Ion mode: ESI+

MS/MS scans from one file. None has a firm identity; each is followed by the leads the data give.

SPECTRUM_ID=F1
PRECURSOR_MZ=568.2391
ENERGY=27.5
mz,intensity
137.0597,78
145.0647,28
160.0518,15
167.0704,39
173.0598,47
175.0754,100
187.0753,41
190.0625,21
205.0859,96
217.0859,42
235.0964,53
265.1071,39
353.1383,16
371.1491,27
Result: Tentatively Isoeucommin A, COc1cc(C2OCC3C(c4cc(OC)c(O)c(OC)c4)OCC23)ccc1OC1OC(CO)C(O)C(O)C1O or a related isomer (C27H34O12, [M+NH4]+). Estimated probability 0.52.
Ranked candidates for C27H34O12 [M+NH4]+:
Isoeucommin A, COc1cc(C2OCC3C(c4cc(OC)c(O)c(OC)c4)OCC23)ccc1OC1OC(CO)C(O)C(O)C1O: 0.26
Eucommin A, COc1cc(C2OCC3C(c4cc(OC)c(OC5OC(CO)C(O)C(O)C5O)c(OC)c4)OCC23)ccc1O: 0.11
other: 0.63
Fragment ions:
m/z 371.1491 C21H23O6+
m/z 265.1071 C14H17O5+
m/z 235.0964 C13H15O4+
m/z 217.0859 C13H13O3+
m/z 205.0859 C12H13O3+
m/z 190.0625 C11H10O3+•
m/z 187.0753 C12H11O2+
m/z 175.0754 C11H11O2+
m/z 173.0598 C11H9O2+
m/z 167.0704 C9H11O3+
m/z 160.0518 C10H8O2+•
m/z 145.0647 C10H9O+
m/z 137.0597 C8H9O2+

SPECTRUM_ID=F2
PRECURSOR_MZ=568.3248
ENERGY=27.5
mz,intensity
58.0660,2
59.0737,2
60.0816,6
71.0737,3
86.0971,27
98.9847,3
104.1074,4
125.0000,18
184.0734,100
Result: A weak lead: PC 18:1;O2, C26H50NO10P, [M+H]+. Estimated probability 0.89.
Fragment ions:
m/z 184.0734 C5H15NO4P+
m/z 125.0000 C2H6O4P+
m/z 86.0971 C5H12N+
m/z 60.0816 C3H10N+

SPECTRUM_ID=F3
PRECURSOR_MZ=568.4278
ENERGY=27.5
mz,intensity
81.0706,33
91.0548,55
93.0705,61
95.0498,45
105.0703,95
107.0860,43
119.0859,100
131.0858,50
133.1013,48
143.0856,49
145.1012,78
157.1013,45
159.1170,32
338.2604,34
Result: Formula candidates: C36H59NO2P+ (96% of fragment height). Fragments with one fitting formula: 159.1170 C12H15+, 157.1013 C12H13+, 145.1012 C11H13+, 143.0856 C11H11+, 133.1013 C10H13+, 131.0858 C10H11+, 119.0859 C9H11+, 107.0860 C8H11+, 105.0703 C8H9+, 95.0498 C6H7O+, 93.0705 C7H9+, 91.0548 C7H7+. Possible markers: 91.0548 (benzyl or tropylium).

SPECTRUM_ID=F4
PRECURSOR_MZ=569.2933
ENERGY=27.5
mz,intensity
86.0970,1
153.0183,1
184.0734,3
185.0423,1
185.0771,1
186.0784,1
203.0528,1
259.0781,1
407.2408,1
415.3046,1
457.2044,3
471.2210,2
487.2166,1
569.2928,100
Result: Neutral losses: C6H10O5 to 407.2408. Fragments with one fitting formula: 86.0970 C5H12N+.

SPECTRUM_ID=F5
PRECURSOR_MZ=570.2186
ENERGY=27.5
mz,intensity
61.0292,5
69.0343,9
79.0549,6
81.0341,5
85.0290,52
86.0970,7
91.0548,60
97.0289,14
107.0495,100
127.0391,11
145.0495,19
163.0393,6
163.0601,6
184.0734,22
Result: Tentatively O=C(OCc1ccccc1)c1ccccc1OC1OC(COC2OC(CO)C(O)C(O)C2O)C(O)C(O)C1O or a related isomer (C26H32O13, [M+NH4]+). Estimated probability 0.52.
Ranked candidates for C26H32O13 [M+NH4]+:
O=C(OCc1ccccc1)c1ccccc1OC1OC(COC2OC(CO)C(O)C(O)C2O)C(O)C(O)C1O: 0.18
other: 0.82
Fragment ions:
m/z 184.0734 C9H12O4+•
m/z 163.0601 C6H11O5+
m/z 163.0393 C9H7O3+
m/z 145.0495 C6H9O4+
m/z 127.0391 C6H7O3+
m/z 107.0495 C7H7O+
m/z 97.0289 C5H5O2+
m/z 91.0548 C7H7+
m/z 85.0290 C4H5O2+
m/z 81.0341 C5H5O+
m/z 79.0549 C6H7+
m/z 69.0343 C4H5O+
m/z 61.0292 C2H5O2+

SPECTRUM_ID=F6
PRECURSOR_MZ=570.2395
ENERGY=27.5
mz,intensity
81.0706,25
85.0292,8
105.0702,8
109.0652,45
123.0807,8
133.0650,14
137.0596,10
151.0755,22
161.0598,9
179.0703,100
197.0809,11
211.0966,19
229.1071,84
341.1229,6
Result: Tentatively COC(=O)C1=COC(OC2OC(COC3OC(CO)C(O)C(O)C3O)C(O)C(O)C2O)C2C1CC(O)C2C or a related isomer (C23H36O15, [M+NH4]+). Estimated probability 0.50.
Fragment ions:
m/z 229.1071 C11H17O5+
m/z 211.0966 C11H15O4+
m/z 197.0809 C10H13O4+
m/z 179.0703 C10H11O3+
m/z 161.0598 C10H9O2+
m/z 151.0755 C9H11O2+
m/z 137.0596 C8H9O2+
m/z 133.0650 C9H9O+
m/z 123.0807 C8H11O+
m/z 109.0652 C7H9O+
m/z 105.0702 C8H9+
m/z 85.0292 C4H5O2+
m/z 81.0706 C6H9+

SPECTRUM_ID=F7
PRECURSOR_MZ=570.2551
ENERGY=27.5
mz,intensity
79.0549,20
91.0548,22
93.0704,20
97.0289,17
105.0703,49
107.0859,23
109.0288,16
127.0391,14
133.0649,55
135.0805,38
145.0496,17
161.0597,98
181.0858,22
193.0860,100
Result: Ion C27H40NO12+, likely [M+NH4]+ of C27H36O12; structure open. Estimated probability 0.79.
Fragment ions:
m/z 193.0860 C11H13O3+
m/z 181.0858 C10H13O3+
m/z 161.0597 C10H9O2+
m/z 145.0496 C6H9O4+
m/z 135.0805 C9H11O+
m/z 133.0649 C9H9O+
m/z 127.0391 C6H7O3+
m/z 109.0288 C6H5O2+
m/z 107.0859 C8H11+
m/z 105.0703 C8H9+
m/z 97.0289 C5H5O2+
m/z 93.0704 C7H9+
m/z 91.0548 C7H7+
m/z 79.0549 C6H7+

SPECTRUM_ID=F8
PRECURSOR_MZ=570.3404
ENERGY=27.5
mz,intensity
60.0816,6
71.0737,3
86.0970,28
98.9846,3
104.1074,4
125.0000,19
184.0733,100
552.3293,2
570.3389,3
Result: Formula candidates: C31H49NNaO7+ (84% of fragment height). Top candidate: [M+Na]+ of C31H49NO7. Under C31H49NNaO7+: peaks explained: 184.0733 C10H11NNaO+, 86.0970 C5H12N+, 60.0816 C3H10N+.

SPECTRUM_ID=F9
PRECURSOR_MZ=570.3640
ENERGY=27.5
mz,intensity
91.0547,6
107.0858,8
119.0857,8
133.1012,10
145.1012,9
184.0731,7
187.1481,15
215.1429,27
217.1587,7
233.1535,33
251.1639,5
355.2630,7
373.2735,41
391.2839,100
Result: Ion C30H52NO9+, likely [M+NH4]+ of C30H48O9; structure open. Estimated probability 0.77.
Fragment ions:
m/z 391.2839 C24H39O4+
m/z 373.2735 C24H37O3+
m/z 251.1639 C15H23O3+
m/z 233.1535 C15H21O2+
m/z 217.1587 C15H21O+
m/z 215.1429 C15H19O+
m/z 187.1481 C14H19+
m/z 145.1012 C11H13+
m/z 133.1012 C10H13+
m/z 119.0857 C9H11+
m/z 107.0858 C8H11+
m/z 91.0547 C7H7+

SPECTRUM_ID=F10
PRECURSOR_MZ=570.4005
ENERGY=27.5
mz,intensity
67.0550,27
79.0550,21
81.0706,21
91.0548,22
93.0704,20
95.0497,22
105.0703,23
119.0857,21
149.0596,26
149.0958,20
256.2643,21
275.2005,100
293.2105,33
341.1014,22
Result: Ion formula probably C31H56NO8+. Estimated probability 0.77.
Fragment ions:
m/z 275.2005 C18H27O2+
m/z 256.2643 C16H34NO+
m/z 149.0958 C10H13O+
m/z 149.0596 C9H9O2+
m/z 119.0857 C9H11+
m/z 105.0703 C8H9+
m/z 95.0497 C6H7O+
m/z 93.0704 C7H9+
m/z 91.0548 C7H7+
m/z 81.0706 C6H9+
m/z 79.0550 C6H7+
m/z 67.0550 C5H7+

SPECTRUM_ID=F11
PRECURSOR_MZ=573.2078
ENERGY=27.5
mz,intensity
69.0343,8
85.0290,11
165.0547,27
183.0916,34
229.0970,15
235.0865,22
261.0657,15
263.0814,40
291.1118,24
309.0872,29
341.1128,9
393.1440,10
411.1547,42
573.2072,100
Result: Tentatively C=CC1C(OC2OC(CO)C(O)C(O)C2O)OC=C(C(=O)OC)C1CC1=NC(C(=O)O)Cc2c1[nH]c1ccccc21 or a related isomer (C28H32N2O11, [M+H]+). Estimated probability 0.60.
Ranked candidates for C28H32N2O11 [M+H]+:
C=CC1C(OC2OC(CO)C(O)C(O)C2O)OC=C(C(=O)OC)C1CC1=NC(C(=O)O)Cc2c1[nH]c1ccccc21: 0.60
other: 0.40
Fragment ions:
m/z 573.2072 C28H33N2O11+ (precursor)
m/z 411.1547 C22H23N2O6+
m/z 309.0872 C17H13N2O4+
m/z 263.0814 C16H11N2O2+
m/z 261.0657 C16H9N2O2+
m/z 235.0865 C15H11N2O+
m/z 229.0970 C13H13N2O2+
m/z 183.0916 C12H11N2+
m/z 165.0547 C9H9O3+
m/z 85.0290 C4H5O2+
m/z 69.0343 C4H5O+

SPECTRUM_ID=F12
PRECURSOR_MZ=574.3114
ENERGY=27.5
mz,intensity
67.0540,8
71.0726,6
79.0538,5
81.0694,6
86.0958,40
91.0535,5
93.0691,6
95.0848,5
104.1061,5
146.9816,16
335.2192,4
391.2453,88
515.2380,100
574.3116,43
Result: Ion formula probably C26H50NNaO9P+. The call may need more than this one scan. Estimated probability 0.55.
Fragment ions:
m/z 574.3116 C26H50NNaO9P+ (precursor)
m/z 515.2380 C23H41NaO9P+ (loss of C3H9N)
m/z 391.2453 C21H36NaO5+
m/z 335.2192 C18H32NaO4+
m/z 146.9816 C2H5NaO4P+
m/z 95.0848 C7H11+
m/z 93.0691 C7H9+
m/z 91.0535 C7H7+
m/z 86.0958 C5H12N+
m/z 81.0694 C6H9+
m/z 79.0538 C6H7+
m/z 67.0540 C5H7+

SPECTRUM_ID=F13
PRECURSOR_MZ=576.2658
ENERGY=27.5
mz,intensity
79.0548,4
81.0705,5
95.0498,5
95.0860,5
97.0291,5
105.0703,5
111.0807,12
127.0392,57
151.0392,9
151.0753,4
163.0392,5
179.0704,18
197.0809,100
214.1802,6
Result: Ion C26H42NO13+, likely [M+NH4]+ of C26H38O13; structure open. Estimated probability 0.80.
Fragment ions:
m/z 214.1802 C12H24NO2+
m/z 197.0809 C10H13O4+
m/z 179.0704 C10H11O3+
m/z 163.0392 C9H7O3+
m/z 151.0753 C9H11O2+
m/z 151.0392 C8H7O3+
m/z 127.0392 C6H7O3+
m/z 111.0807 C7H11O+
m/z 105.0703 C8H9+
m/z 97.0291 C5H5O2+
m/z 95.0860 C7H11+
m/z 95.0498 C6H7O+
m/z 81.0705 C6H9+
m/z 79.0548 C6H7+

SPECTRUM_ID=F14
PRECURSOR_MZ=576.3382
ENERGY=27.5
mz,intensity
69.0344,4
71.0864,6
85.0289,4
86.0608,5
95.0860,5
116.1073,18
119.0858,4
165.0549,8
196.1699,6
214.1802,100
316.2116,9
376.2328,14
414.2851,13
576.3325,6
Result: Ion formula probably C28H50NO11+. Estimated probability 0.76.
Fragment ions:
m/z 576.3325 C28H50NO11+ (precursor)
m/z 414.2851 C22H40NO6+
m/z 376.2328 C18H34NO7+
m/z 316.2116 C16H30NO5+
m/z 214.1802 C12H24NO2+
m/z 196.1699 C12H22NO+
m/z 165.0549 C9H9O3+
m/z 116.1073 C6H14NO+
m/z 95.0860 C7H11+
m/z 86.0608 C4H8NO+
m/z 71.0864 C5H11+

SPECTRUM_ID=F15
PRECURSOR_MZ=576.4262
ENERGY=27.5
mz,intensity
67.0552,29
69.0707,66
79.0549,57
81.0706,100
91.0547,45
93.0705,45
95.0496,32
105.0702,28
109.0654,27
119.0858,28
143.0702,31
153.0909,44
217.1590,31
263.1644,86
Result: Ion formula probably C34H58NO6+. Estimated probability 0.75.
Fragment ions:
m/z 263.1644 C16H23O3+
m/z 217.1590 C15H21O+
m/z 153.0909 C9H13O2+
m/z 143.0702 C7H11O3+
m/z 119.0858 C9H11+
m/z 109.0654 C7H9O+
m/z 105.0702 C8H9+
m/z 95.0496 C6H7O+
m/z 93.0705 C7H9+
m/z 91.0547 C7H7+
m/z 81.0706 C6H9+
m/z 79.0549 C6H7+
m/z 69.0707 C5H9+
m/z 67.0552 C5H7+
